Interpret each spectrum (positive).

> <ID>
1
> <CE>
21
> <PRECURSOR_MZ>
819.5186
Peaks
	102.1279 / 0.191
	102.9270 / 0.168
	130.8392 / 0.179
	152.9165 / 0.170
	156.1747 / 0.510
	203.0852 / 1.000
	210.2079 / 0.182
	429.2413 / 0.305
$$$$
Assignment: Formula: undetermined. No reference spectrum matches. RT = 876 s

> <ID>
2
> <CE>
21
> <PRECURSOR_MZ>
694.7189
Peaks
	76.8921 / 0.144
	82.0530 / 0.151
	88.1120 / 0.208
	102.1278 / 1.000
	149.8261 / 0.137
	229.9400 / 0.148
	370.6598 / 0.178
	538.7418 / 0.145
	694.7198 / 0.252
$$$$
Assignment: Formula: undetermined. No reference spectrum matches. RT = 904 s

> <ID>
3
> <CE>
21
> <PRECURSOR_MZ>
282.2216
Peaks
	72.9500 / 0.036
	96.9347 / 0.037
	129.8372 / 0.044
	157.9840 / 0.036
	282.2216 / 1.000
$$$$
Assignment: Ion formula probably C20H28N+. RT = 926 s

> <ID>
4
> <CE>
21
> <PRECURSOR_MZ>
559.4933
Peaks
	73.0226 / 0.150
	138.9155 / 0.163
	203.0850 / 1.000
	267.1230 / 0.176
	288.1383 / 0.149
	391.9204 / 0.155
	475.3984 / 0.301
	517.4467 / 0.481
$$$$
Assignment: Precursor loses C3H6 to 517.4467. Tentative formulas, best first: C33H67O6+ (63% of fragment height). Top candidate: [M+H]+ of C33H66O6. If C33H67O6+: assigned ions: 517.4467 C30H61O6+, 475.3984 C27H55O6+. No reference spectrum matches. RT = 927 s

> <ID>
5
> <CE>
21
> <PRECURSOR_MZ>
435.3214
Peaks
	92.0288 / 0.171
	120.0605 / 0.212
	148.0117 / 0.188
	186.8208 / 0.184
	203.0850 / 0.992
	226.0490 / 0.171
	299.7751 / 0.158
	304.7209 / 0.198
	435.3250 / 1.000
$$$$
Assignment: Tentative formulas, best first: C25H43N2O4+ (25% of fragment height). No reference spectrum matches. RT = 946 s

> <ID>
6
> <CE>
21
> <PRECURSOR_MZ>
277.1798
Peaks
	221.1170 / 0.073 (C13H17O3+ loss of C4H8)
	235.1694 / 0.313 (C15H23O2+ loss of C2H2O)
	277.1795 / 1.000 (C17H25O3+ precursor)
$$$$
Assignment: Ion formula probably C17H25O3+. A better scan would help confirm this. RT = 948 s

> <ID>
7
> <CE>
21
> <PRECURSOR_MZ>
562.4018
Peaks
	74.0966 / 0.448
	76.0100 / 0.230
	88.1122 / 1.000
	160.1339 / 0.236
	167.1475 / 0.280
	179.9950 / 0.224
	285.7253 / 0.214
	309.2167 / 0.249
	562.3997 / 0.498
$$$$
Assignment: Formula: undetermined. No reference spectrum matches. The spectrum may be mixed. RT = 956 s

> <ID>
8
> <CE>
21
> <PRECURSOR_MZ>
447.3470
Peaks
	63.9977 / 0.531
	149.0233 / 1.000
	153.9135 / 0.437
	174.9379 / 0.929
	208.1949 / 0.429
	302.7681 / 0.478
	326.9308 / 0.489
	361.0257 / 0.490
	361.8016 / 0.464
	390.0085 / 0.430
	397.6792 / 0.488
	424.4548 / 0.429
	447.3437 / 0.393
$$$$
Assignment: Ion formula probably C28H47O4+. Much of the strong signal is not assigned to this ion. The spectrum may be mixed. RT = 963 s

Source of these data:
Species: Homo sapiens; human cytomegalovirus
Mass spectrometer: Thermo Orbitrap Exploris 240
This injection: method: positive mode, reversed phase C18; time: 72 hours post infection; strain: primary human foreskin fibroblasts (HFF); material: cultured primary fibroblast cells; treatment: HCMV infection with vehicle (water); sample source: Primary human fibroblast cells (HFF)
Title: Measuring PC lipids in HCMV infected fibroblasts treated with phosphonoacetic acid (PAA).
